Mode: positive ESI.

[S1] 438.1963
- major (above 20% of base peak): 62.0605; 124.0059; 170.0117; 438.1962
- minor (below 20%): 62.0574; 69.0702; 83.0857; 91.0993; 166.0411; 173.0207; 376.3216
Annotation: Small ions: 83.0857 C6H11+, 69.0702 C5H9+, 62.0605 C2H8NO+. Formula: undetermined. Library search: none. Retention time: 5.9 min.

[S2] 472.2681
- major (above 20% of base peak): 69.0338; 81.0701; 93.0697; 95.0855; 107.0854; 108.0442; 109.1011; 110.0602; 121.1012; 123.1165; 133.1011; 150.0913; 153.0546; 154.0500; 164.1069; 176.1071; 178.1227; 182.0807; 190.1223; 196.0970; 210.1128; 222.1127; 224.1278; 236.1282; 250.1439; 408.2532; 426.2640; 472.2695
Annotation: C27H38NO6+; most likely C27H37NO6 as [M+H]+. No structure assigned. Class: Prenol lipids. Retention time: 6.1 min.
Peak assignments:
472.2695: C27H38NO6+ precursor
426.2640: C26H36NO4+ loss of CH2O2
408.2532: C26H34NO3+ loss of CH2O2 + H2O
250.1439: C14H20NO3+
236.1282: C13H18NO3+
224.1278: C12H18NO3+
222.1127: C12H16NO3+
210.1128: C11H16NO3+
196.0970: C10H14NO3+
190.1223: C12H16NO+
182.0807: C9H12NO3+
178.1227: C11H16NO+
176.1071: C11H14NO+
164.1069: C10H14NO+
154.0500: C7H8NO3+
153.0546: C8H9O3+
150.0913: C9H12NO+
133.1011: C10H13+
123.1165: C9H15+
121.1012: C9H13+
110.0602: C6H8NO+
109.1011: C8H13+
108.0442: C6H6NO+
107.0854: C8H11+
95.0855: C7H11+
93.0697: C7H9+
81.0701: C6H9+
69.0338: C4H5O+
Possible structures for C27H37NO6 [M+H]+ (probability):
0.09 CC(=CCCC1=CCN(CC(=O)O)C1=O)CCC=C(C)CCCC(C)C=C1OC(=O)C(C)=C1O
0.07 CC(=CCCC1=CC(=O)N(CC(=O)O)C1)CCC=C(C)CCCC(C)C=C1OC(=O)C(C)=C1O
0.84 something else

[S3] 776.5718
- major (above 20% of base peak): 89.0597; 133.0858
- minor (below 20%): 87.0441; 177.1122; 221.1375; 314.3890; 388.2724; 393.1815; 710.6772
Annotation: Tentative composition C38H82NO14+. Class: Organooxygen compounds. Retention time: 6.6 min.
Peak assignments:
177.1122: C8H17O4+
133.0858: C6H13O3+
89.0597: C4H9O2+
87.0441: C4H7O2+
Possible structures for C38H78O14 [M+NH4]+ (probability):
0.42 CCCCCCCCCCCCOCCOCCOCCOCCOCCOCCOCCOCCOCCOCCOCCOCCOCCO
0.58 something else

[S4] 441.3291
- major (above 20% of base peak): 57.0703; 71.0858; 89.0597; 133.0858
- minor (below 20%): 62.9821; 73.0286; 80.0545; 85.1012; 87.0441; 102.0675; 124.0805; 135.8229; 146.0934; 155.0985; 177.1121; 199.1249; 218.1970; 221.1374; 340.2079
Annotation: Small ions: 133.0858 C6H13O3+, 89.0597 C4H9O2+, 87.0441 C4H7O2+, 85.1012 C6H13+, 73.0286 C3H5O2+, 71.0858 C5H11+, 57.0703 C4H9+. Often a marker: 133.0858 (polyethylene glycol unit), 89.0597 (polyethylene glycol unit); isomers are possible. Formula: undetermined. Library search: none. Retention time: 6.6 min.

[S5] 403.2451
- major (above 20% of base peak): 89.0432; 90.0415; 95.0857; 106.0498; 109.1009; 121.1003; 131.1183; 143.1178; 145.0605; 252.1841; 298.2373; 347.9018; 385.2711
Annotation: Small ions: 145.0605 C5H9N2O3+, 143.1178 C7H15N2O+, 109.1009 C8H13+, 106.0498 C3H8NO3+, 95.0857 C7H11+. Formula: undetermined. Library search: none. Retention time: 5.7 min.

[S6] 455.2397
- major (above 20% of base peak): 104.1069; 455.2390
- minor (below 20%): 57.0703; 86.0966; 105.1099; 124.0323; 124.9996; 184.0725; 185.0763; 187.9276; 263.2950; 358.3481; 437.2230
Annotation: Small ions: 104.1069 C5H14NO+, 86.0966 C5H12N+. Often a marker: 104.1069 (choline); isomers are possible. Formula: undetermined. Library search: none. Retention time: 5.8 min.

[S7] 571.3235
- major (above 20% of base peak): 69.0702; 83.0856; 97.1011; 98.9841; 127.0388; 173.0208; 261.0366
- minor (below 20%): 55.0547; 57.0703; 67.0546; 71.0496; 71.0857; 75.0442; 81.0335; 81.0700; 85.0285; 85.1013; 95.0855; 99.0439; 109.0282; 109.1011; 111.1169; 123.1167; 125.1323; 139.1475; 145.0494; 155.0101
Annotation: Tentative composition C26H52O11P+. Retention time: 6.0 min.
Peak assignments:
261.0366: C6H14O9P+
173.0208: C3H10O6P+
155.0101: C3H8O5P+
145.0494: C6H9O4+
127.0388: C6H7O3+
125.1323: C9H17+
123.1167: C9H15+
111.1169: C8H15+
109.1011: C8H13+
109.0282: C6H5O2+
99.0439: C5H7O2+
98.9841: H4O4P+
97.1011: C7H13+
95.0855: C7H11+
85.1013: C6H13+
83.0856: C6H11+
81.0700: C6H9+
81.0335: C5H5O+
75.0442: C3H7O2+
71.0857: C5H11+
69.0702: C5H9+
67.0546: C5H7+
57.0703: C4H9+
55.0547: C4H7+

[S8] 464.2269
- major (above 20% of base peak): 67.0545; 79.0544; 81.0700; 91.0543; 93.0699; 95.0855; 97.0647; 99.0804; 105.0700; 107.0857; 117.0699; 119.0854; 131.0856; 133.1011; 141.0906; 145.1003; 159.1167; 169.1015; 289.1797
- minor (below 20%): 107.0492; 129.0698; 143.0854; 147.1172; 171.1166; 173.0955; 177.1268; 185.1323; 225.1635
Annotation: Formula candidates: C24H34NO8+ 0.61. The first would be C24H30O8 as [M+NH4]+. Assuming C24H34NO8+: assigned ions: 289.1797 C18H25O3+, 225.1635 C17H21+, 185.1323 C14H17+, 177.1268 C12H17O+, 173.0955 C12H13O+, 171.1166 C13H15+, 169.1015 C13H13+, 159.1167 C12H15+, 147.1172 C11H15+, 145.1003 C11H13+, 143.0854 C11H11+, 141.0906 C8H13O2+, 133.1011 C10H13+, 131.0856 C10H11+, 129.0698 C10H9+, 119.0854 C9H11+, 117.0699 C9H9+, 107.0857 C8H11+, 107.0492 C7H7O+, 105.0700 C8H9+, 99.0804 C6H11O+, 97.0647 C6H9O+, 95.0855 C7H11+, 93.0699 C7H9+, 91.0543 C7H7+, 81.0700 C6H9+, 79.0544 C6H7+, 67.0545 C5H7+. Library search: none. Retention time: 5.5 min.

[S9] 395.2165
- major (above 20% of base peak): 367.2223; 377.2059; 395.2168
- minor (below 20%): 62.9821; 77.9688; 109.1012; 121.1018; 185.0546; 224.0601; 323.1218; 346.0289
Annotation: Neutral losses: H2O to 377.2059, CO to 367.2223. Formula: undetermined. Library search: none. Retention time: 6.5 min.

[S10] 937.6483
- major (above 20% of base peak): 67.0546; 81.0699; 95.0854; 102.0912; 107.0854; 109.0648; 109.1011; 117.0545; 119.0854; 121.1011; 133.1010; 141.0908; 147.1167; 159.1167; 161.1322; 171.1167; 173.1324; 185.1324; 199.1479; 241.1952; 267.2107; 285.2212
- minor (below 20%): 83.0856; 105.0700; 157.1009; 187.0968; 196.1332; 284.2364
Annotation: Small ions: 173.1324 C13H17+, 171.1167 C13H15+, 161.1322 C12H17+, 159.1167 C12H15+, 157.1009 C12H13+, 147.1167 C11H15+, 141.0908 C8H13O2+, 133.1010 C10H13+, 121.1011 C9H13+, 119.0854 C9H11+, 117.0545 C5H9O3+, 109.1011 C8H13+, 109.0648 C7H9O+, 107.0854 C8H11+, 105.0700 C8H9+, 102.0912 C5H12NO+, 95.0854 C7H11+, 83.0856 C6H11+, 81.0699 C6H9+, 67.0546 C5H7+. Formula: undetermined. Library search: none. Retention time: 5.9 min.

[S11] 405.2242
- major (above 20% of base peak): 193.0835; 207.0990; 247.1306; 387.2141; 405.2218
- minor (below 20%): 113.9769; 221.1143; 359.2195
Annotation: Tentative composition C21H34NaO6+. Retention time: 6.1 min.
Peak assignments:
405.2218: C21H34NaO6+ precursor
387.2141: C21H32NaO5+ loss of H2O
359.2195: C20H32NaO4+ loss of CH2O2
247.1306: C13H20NaO3+
221.1143: C11H18NaO3+
207.0990: C10H16NaO3+
193.0835: C9H14NaO3+

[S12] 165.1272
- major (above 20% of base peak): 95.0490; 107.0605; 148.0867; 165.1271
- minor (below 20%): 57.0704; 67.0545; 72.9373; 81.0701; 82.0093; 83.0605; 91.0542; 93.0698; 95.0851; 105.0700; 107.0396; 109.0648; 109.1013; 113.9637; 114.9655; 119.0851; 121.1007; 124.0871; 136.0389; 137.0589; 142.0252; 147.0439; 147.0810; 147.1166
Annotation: The ion is C11H17O+. Retention time: 6.6 min.

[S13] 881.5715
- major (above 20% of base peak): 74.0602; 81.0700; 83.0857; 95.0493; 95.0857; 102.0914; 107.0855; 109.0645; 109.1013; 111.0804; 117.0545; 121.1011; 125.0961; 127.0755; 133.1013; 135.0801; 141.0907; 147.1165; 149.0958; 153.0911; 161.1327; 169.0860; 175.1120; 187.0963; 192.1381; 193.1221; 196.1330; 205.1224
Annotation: Small ions: 169.0860 C9H13O3+, 161.1327 C12H17+, 153.0911 C9H13O2+, 149.0958 C10H13O+, 147.1165 C11H15+, 141.0907 C8H13O2+, 135.0801 C9H11O+, 133.1013 C10H13+, 127.0755 C7H11O2+, 125.0961 C8H13O+, 121.1011 C9H13+, 117.0545 C5H9O3+, 111.0804 C7H11O+, 109.1013 C8H13+, 109.0645 C7H9O+, 107.0855 C8H11+, 102.0914 C5H12NO+, 95.0857 C7H11+, 95.0493 C6H7O+, 83.0857 C6H11+, 81.0700 C6H9+, 74.0602 C3H8NO+. Formula: undetermined. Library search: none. Retention time: 5.7 min.

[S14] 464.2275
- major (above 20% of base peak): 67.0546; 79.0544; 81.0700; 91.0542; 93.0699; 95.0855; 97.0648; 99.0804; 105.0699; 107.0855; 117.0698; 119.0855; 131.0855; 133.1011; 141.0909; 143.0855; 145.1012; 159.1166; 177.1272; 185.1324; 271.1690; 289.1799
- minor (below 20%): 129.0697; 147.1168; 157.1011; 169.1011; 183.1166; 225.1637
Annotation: Formula candidates: C24H34NO8+ 0.87. The first would be C24H30O8 as [M+NH4]+. Assuming C24H34NO8+: assigned ions: 289.1799 C18H25O3+, 271.1690 C18H23O2+, 225.1637 C17H21+, 185.1324 C14H17+, 183.1166 C14H15+, 177.1272 C12H17O+, 169.1011 C13H13+, 159.1166 C12H15+, 157.1011 C12H13+, 147.1168 C11H15+, 145.1012 C11H13+, 143.0855 C11H11+, 141.0909 C8H13O2+, 133.1011 C10H13+, 131.0855 C10H11+, 129.0697 C10H9+, 119.0855 C9H11+, 117.0698 C9H9+, 107.0855 C8H11+, 105.0699 C8H9+, 99.0804 C6H11O+, 97.0648 C6H9O+, 95.0855 C7H11+, 93.0699 C7H9+, 91.0542 C7H7+, 81.0700 C6H9+, 79.0544 C6H7+, 67.0546 C5H7+. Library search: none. Retention time: 6.3 min.

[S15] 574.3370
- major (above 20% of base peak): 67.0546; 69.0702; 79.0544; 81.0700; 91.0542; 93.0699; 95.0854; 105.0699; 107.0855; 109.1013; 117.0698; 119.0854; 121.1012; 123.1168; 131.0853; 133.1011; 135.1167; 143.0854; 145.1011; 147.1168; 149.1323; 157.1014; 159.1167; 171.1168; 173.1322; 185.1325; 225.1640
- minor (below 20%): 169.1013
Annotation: Tentative composition C32H48NO8+. Retention time: 5.6 min.
Peak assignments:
225.1640: C17H21+
185.1325: C14H17+
173.1322: C13H17+
171.1168: C13H15+
169.1013: C13H13+
159.1167: C12H15+
157.1014: C12H13+
149.1323: C11H17+
147.1168: C11H15+
145.1011: C11H13+
143.0854: C11H11+
135.1167: C10H15+
133.1011: C10H13+
131.0853: C10H11+
123.1168: C9H15+
121.1012: C9H13+
119.0854: C9H11+
117.0698: C9H9+
109.1013: C8H13+
107.0855: C8H11+
105.0699: C8H9+
95.0854: C7H11+
93.0699: C7H9+
91.0542: C7H7+
81.0700: C6H9+
79.0544: C6H7+
69.0702: C5H9+
67.0546: C5H7+

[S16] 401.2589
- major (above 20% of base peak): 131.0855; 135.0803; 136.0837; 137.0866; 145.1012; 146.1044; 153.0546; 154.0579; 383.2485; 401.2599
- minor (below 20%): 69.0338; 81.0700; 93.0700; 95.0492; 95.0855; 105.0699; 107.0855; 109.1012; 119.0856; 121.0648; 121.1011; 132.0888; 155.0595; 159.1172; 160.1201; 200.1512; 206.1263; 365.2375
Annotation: Neutral losses: H2O to 383.2485, 2 H2O to 365.2375. Small ions: 159.1172 C12H15+, 153.0546 C8H9O3+, 145.1012 C11H13+, 135.0803 C9H11O+, 131.0855 C10H11+, 121.1011 C9H13+, 121.0648 C8H9O+, 119.0856 C9H11+, 109.1012 C8H13+, 107.0855 C8H11+, 105.0699 C8H9+, 95.0855 C7H11+, 95.0492 C6H7O+, 93.0700 C7H9+, 81.0700 C6H9+, 69.0338 C4H5O+. Formula: undetermined. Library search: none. Retention time: 6.6 min.

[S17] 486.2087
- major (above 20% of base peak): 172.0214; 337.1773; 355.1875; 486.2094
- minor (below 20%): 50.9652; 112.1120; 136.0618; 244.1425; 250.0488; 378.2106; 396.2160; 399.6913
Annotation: Small ions: 136.0618 C5H6N5+, 112.1120 C7H14N+. Often a marker: 136.0618 (protonated adenine); isomers are possible. Formula: undetermined. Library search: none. Retention time: 5.7 min.

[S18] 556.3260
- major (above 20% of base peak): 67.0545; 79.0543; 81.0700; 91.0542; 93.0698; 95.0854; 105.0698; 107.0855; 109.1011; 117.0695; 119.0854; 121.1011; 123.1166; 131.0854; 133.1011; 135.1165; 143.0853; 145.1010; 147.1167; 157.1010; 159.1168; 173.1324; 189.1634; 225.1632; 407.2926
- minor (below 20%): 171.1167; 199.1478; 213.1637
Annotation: Formula candidates: C32H46NO7+ 0.84. Assuming C32H46NO7+: fragments: 225.1632 C17H21+, 213.1637 C16H21+, 199.1478 C15H19+, 189.1634 C14H21+, 173.1324 C13H17+, 171.1167 C13H15+, 159.1168 C12H15+, 157.1010 C12H13+, 147.1167 C11H15+, 145.1010 C11H13+, 143.0853 C11H11+, 135.1165 C10H15+, 133.1011 C10H13+, 131.0854 C10H11+, 123.1166 C9H15+, 121.1011 C9H13+, 119.0854 C9H11+, 117.0695 C9H9+, 109.1011 C8H13+, 107.0855 C8H11+, 105.0698 C8H9+, 95.0854 C7H11+, 93.0698 C7H9+, 91.0542 C7H7+, 81.0700 C6H9+, 79.0543 C6H7+, 67.0545 C5H7+. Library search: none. Retention time: 5.6 min.

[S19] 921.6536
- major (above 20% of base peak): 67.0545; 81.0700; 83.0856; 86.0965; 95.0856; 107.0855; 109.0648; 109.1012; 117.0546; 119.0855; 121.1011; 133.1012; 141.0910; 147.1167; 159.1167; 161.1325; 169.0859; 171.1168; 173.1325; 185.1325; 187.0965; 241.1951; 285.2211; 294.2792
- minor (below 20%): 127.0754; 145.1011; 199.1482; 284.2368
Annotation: Small ions: 173.1325 C13H17+, 171.1168 C13H15+, 169.0859 C9H13O3+, 161.1325 C12H17+, 159.1167 C12H15+, 147.1167 C11H15+, 145.1011 C11H13+, 141.0910 C8H13O2+, 133.1012 C10H13+, 127.0754 C7H11O2+, 121.1011 C9H13+, 119.0855 C9H11+, 117.0546 C5H9O3+, 109.1012 C8H13+, 109.0648 C7H9O+, 107.0855 C8H11+, 95.0856 C7H11+, 86.0965 C5H12N+, 83.0856 C6H11+, 81.0700 C6H9+, 67.0545 C5H7+. Often a marker: 86.0965 (leucine or isoleucine immonium); isomers are possible. Formula: undetermined. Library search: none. Retention time: 6.3 min.

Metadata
Source given for the study: environmental samples
Instrument: Q Exactive
Method: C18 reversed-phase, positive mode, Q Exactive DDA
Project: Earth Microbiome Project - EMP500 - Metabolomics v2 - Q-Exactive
